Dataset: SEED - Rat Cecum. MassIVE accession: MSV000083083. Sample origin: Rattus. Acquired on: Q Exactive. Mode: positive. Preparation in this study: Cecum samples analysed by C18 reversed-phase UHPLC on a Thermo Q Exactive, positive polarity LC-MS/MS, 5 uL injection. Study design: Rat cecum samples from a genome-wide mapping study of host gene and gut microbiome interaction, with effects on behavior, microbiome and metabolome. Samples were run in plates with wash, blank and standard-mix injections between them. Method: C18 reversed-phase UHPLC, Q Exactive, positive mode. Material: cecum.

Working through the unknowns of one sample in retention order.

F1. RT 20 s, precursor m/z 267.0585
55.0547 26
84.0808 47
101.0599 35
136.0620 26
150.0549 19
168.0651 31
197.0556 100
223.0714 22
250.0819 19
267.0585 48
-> [M+Na]+ of C9H12N2O6; best candidate, uncertain: Pseudouridine, O=c1[nH]cc(C2OC(CO)C(O)C2O)c(=O)[nH]1.
Chance of each structure for C9H12N2O6 [M+Na]+: Pseudouridine, O=c1[nH]cc(C2OC(CO)C(O)C2O)c(=O)[nH]1 (0.56); something else (0.44)
Peaks: 55.0547 C4H7+; 84.0808 C5H10N+; 101.0599 C5H9O2+; 136.0620 C7H8N2O+•; 150.0549 C8H8NO2+; 168.0651 C8H10NO3+ loss of CH2NNaO3; 197.0556 C8H9N2O4+ loss of CH3NaO2; 267.0585 C9H12N2NaO6+ (precursor)

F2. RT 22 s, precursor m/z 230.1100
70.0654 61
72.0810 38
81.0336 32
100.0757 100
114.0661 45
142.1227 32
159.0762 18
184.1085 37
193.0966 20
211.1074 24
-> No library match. Formula: undetermined. Low-mass fragments fit 100.0757 C5H10NO+, 72.0810 C4H10N+, 70.0654 C4H8N+. Often a marker: 70.0654 (proline immonium); isomers are possible.

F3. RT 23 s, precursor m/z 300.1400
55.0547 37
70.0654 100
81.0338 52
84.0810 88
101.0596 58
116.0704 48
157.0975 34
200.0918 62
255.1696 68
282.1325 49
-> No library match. Formula: undetermined. Low-mass fragments fit 116.0704 C5H10NO2+, 101.0596 C5H9O2+, 84.0810 C5H10N+, 81.0338 C5H5O+, 70.0654 C4H8N+, 55.0547 C4H7+. Often a marker: 84.0810 (lysine or pipecolate immonium), 70.0654 (proline immonium); isomers are possible.

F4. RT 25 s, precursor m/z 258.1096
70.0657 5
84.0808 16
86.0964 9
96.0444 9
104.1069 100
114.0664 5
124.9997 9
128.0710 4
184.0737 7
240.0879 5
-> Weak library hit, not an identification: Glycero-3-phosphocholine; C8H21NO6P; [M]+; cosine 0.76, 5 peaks. Candidate ion formulas, none certain: C8H21NO6P+ (score 0.47, explains 74%); C10H21KNO4+ (score 0.09, explains 78%). Low-mass fragments fit 104.1069 C5H14NO+, 96.0444 C5H6NO+, 86.0964 C5H12N+, 84.0808 C5H10N+, 70.0657 C4H8N+. Often a marker: 104.1069 (choline), 84.0808 (lysine or pipecolate immonium); isomers are possible.

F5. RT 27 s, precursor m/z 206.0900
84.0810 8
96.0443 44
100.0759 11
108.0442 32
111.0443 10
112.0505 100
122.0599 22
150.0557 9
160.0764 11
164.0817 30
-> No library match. Candidate ion formulas, none certain: C8H13N3NaO2+ (score 0.08, explains 81%). Low-mass fragments fit 122.0599 C7H8NO+, 112.0505 C4H6N3O+, 111.0443 C6H7O2+, 108.0442 C6H6NO+, 100.0759 C5H10NO+, 96.0443 C5H6NO+, 84.0810 C5H10N+.

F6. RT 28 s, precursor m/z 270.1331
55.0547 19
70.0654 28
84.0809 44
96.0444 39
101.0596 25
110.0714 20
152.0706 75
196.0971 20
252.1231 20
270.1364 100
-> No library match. Candidate ion formulas, none certain: C13H20NO5+ (score 0.89, explains 77%). If right, neutral C13H19NO5, [M+H]+. Under C13H20NO5+: main product ions: 252.1231 C13H18NO4+, 196.0971 C10H14NO3+, 152.0706 C8H10NO2+, 101.0596 C5H9O2+, 96.0444 C5H6NO+, 84.0809 C5H10N+, 70.0654 C4H8N+, 55.0547 C4H7+. Precursor loses H2O to 252.1231.

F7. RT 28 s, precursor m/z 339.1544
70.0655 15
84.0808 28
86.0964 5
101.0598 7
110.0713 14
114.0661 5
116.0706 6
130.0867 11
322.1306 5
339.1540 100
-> Likely formula C16H22N2O6 ([M+H]+, ion C16H23N2O6+). A better scan would help confirm this.
Peaks: 70.0655 C4H8N+; 84.0808 C5H10N+; 86.0964 C5H12N+; 101.0598 C5H9O2+; 116.0706 C5H10NO2+; 130.0867 C6H12NO2+; 339.1540 C16H23N2O6+ (precursor)

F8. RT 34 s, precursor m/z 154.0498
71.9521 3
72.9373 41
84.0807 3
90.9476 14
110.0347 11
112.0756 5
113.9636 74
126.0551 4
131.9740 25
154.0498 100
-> Reads as inorganic or metal-containing ion.

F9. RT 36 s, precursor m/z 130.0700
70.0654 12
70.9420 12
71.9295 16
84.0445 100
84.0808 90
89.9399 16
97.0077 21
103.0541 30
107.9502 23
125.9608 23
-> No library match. Formula: undetermined. Low-mass fragments fit 84.0808 C5H10N+, 70.0654 C4H8N+. Often a marker: 84.0808 (lysine or pipecolate immonium); isomers are possible.

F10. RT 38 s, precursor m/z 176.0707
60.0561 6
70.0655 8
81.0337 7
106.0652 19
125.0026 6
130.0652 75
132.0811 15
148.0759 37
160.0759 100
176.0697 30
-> The ion is C10H10NO2+.
Chance of each structure for C10H9NO2 [M+H]+: Indole-3-acetic acid, O=C(O)Cc1c[nH]c2ccccc12 (0.06); 1H-indol-3-ylmethyl formate, O=COCc1c[nH]c2ccccc12 (0.04); something else (0.90)
Peaks: 81.0337 C5H5O+ loss of C5H5NO; 106.0652 C7H8N+ loss of C3H2O2; 130.0652 C9H8N+ loss of CH2O2; 132.0811 C9H10N+ loss of CO2; 148.0759 C9H10NO+ loss of CO; 176.0697 C10H10NO2+ (precursor)

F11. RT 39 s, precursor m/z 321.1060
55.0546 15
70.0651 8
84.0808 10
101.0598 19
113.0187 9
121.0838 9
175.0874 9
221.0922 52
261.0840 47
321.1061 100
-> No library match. Formula: undetermined. Precursor loses C2H4O2 to 261.0840. Low-mass fragments fit 101.0598 C5H9O2+, 84.0808 C5H10N+, 70.0651 C4H8N+, 55.0546 C4H7+. Often a marker: 84.0808 (lysine or pipecolate immonium), 70.0651 (proline immonium); isomers are possible.

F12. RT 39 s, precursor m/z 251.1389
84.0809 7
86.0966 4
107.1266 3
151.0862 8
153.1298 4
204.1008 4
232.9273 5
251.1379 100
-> Ion formula probably C13H19N2O3+.
Peaks: 84.0809 C5H10N+; 86.0966 C5H12N+; 151.0862 C8H11N2O+; 204.1008 C12H14NO2+ loss of CH5NO; 251.1379 C13H19N2O3+ (precursor)

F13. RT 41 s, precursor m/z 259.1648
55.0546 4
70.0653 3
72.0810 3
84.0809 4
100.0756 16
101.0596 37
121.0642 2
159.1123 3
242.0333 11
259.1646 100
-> Likely formula C12H22N2O4 ([M+H]+, ion C12H23N2O4+).
Peaks: 55.0546 C4H7+; 70.0653 C4H8N+; 72.0810 C4H10N+; 84.0809 C5H10N+; 100.0756 C5H10NO+; 101.0596 C5H9O2+; 121.0642 C8H9O+; 159.1123 C7H15N2O2+; 259.1646 C12H23N2O4+ (precursor)

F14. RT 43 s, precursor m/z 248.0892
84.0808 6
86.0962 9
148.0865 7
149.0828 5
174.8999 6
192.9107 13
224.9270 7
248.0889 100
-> Ion formula probably C11H15NNaO4+.
Chance of each structure for C11H15NO4 [M+Na]+: Etilevodopa, CCOC(=O)C(N)Cc1ccc(O)c(O)c1 (0.17); something else (0.83)
Peaks: 84.0808 C5H10N+; 86.0962 C5H12N+; 149.0828 C9H11NO+•; 248.0889 C11H15NNaO4+ (precursor)

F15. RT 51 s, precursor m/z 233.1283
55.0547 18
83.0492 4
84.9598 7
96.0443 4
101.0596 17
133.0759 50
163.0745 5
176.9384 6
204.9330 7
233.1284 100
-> The ion is C13H17N2O2+. A better scan would help confirm this.
Chance of each structure for C13H16N2O2 [M+H]+: 5-(2-methylbenzimidazol-1-yl)pentanoic acid, Cc1nc2ccccc2n1CCCCC(=O)O (0.10); something else (0.90)
Peaks: 55.0547 C4H7+; 83.0492 C5H7O+; 96.0443 C5H6NO+; 101.0596 C5H9O2+; 133.0759 C8H9N2+; 163.0745 C10H11O2+ loss of C3H6N2; 233.1284 C13H17N2O2+ (precursor)

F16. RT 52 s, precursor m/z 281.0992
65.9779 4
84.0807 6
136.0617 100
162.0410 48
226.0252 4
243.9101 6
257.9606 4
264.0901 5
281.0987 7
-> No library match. Candidate ion formulas, none certain: C10H13N6O4+ (score 0.54, explains 64%). If right, neutral C10H12N6O4, [M+H]+. Under C10H13N6O4+: assigned ions: 162.0410 C6H4N5O+, 136.0617 C5H6N5+, 84.0807 C5H10N+.

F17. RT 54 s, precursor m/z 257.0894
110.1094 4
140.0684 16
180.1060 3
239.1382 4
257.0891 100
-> Ion formula probably C12H14N2NaO3+.

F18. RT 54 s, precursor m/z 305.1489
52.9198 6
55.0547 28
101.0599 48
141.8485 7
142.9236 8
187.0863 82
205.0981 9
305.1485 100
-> Ion formula probably C16H21N2O4+.
Peaks: 55.0547 C4H7+; 101.0599 C5H9O2+; 187.0863 C11H11N2O+; 305.1485 C16H21N2O4+ (precursor)

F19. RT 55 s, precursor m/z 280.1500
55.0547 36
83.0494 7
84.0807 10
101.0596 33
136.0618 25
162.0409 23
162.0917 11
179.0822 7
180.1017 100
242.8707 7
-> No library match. Formula: undetermined. Low-mass fragments fit 162.0409 C6H4N5O+, 136.0618 C5H6N5+, 101.0596 C5H9O2+, 84.0807 C5H10N+, 83.0494 C5H7O+, 55.0547 C4H7+. Often a marker: 136.0618 (protonated adenine); isomers are possible.

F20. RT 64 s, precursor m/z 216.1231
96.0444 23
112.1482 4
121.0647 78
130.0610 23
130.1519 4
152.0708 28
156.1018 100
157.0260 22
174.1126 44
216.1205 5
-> Likely formula C10H17NO4 ([M+H]+, ion C10H18NO4+).
Peaks: 96.0444 C5H6NO+; 121.0647 C8H9O+ loss of C2H9NO3; 152.0708 C8H10NO2+ loss of C2H8O2; 156.1018 C8H14NO2+ loss of C2H4O2; 174.1126 C8H16NO3+ loss of C2H2O; 216.1205 C10H18NO4+ (precursor)

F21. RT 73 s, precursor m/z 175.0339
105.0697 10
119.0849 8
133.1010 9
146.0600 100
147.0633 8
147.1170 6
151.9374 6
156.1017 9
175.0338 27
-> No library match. Formula: undetermined.

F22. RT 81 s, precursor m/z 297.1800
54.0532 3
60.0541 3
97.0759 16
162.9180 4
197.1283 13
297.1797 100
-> Likely formula C15H24N2O4 ([M+H]+, ion C15H25N2O4+).
Chance of each structure for C15H24N2O4 [M+H]+: C=CC(CN(C(=O)OC(C)(C)C)C(C)CC#N)C(=O)OC (0.13); something else (0.87)
Peaks: 97.0759 C5H9N2+; 197.1283 C10H17N2O2+; 297.1797 C15H25N2O4+ (precursor)

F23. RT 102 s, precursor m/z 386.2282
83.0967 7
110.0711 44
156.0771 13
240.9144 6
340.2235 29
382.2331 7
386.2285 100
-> Ion formula probably C18H32N3O6+. Likely class: Carboxylic acids and derivatives.
Peaks: 110.0711 C5H8N3+; 156.0771 C6H10N3O2+; 340.2235 C17H30N3O4+ loss of CH2O2; 386.2285 C18H32N3O6+ (precursor)

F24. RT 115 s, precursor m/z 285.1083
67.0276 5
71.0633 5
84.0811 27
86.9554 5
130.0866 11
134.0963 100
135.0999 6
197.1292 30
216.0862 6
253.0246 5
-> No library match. Candidate ion formulas, none certain: C12H17N2O6+ (score 0.67, explains 70%). If right, neutral C12H16N2O6, [M+H]+. Under C12H17N2O6+: fragment formulas: 216.0862 C9H14NO5+, 197.1292 C10H17N2O2+, 134.0963 C9H12N+, 130.0866 C6H12NO2+, 84.0811 C5H10N+.

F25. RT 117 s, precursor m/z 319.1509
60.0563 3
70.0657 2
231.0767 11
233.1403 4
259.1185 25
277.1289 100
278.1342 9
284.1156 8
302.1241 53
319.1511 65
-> Ion formula probably C14H19N6O3+.
Peaks: 231.0767 C12H11N2O3+ loss of C2H8N4; 233.1403 C12H17N4O+ loss of C2H2N2O2; 259.1185 C13H15N4O2+ loss of CH4N2O; 277.1289 C13H17N4O3+ loss of CH2N2; 302.1241 C14H16N5O3+ loss of NH3; 319.1511 C14H19N6O3+ (precursor)

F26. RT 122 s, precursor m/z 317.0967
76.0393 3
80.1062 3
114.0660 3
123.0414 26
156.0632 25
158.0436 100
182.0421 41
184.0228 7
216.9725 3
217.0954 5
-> Likely formula C11H14N6O4 ([M+Na]+, ion C11H14N6NaO4+).
Peaks: 156.0632 C5H11NNaO3+; 158.0436 C5H5N5Na+; 182.0421 C6H9NNaO4+

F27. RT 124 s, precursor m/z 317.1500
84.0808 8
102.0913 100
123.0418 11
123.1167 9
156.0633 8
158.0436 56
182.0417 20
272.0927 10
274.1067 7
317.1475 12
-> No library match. Formula: undetermined. Precursor loses C2H7N to 272.0927. Low-mass fragments fit 123.1167 C9H15+, 102.0913 C5H12NO+, 84.0808 C5H10N+.

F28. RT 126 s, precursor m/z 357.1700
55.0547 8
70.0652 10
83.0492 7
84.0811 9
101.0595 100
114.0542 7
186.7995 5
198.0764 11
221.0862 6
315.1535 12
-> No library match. Formula: undetermined. Low-mass fragments fit 114.0542 C5H8NO2+, 101.0595 C5H9O2+, 84.0811 C5H10N+, 83.0492 C5H7O+, 70.0652 C4H8N+, 55.0547 C4H7+.

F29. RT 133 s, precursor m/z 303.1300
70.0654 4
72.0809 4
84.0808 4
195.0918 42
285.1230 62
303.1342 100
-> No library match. Formula: undetermined. Low-mass fragments fit 84.0808 C5H10N+, 72.0809 C4H10N+, 70.0654 C4H8N+.

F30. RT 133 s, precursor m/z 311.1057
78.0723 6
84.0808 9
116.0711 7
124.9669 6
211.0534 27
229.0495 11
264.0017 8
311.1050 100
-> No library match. Candidate ion formulas, none certain: C14H19N2O4S+ (score 0.10, explains 50%). Low-mass fragments fit 116.0711 C5H10NO2+, 84.0808 C5H10N+. Often a marker: 84.0808 (lysine or pipecolate immonium); isomers are possible.
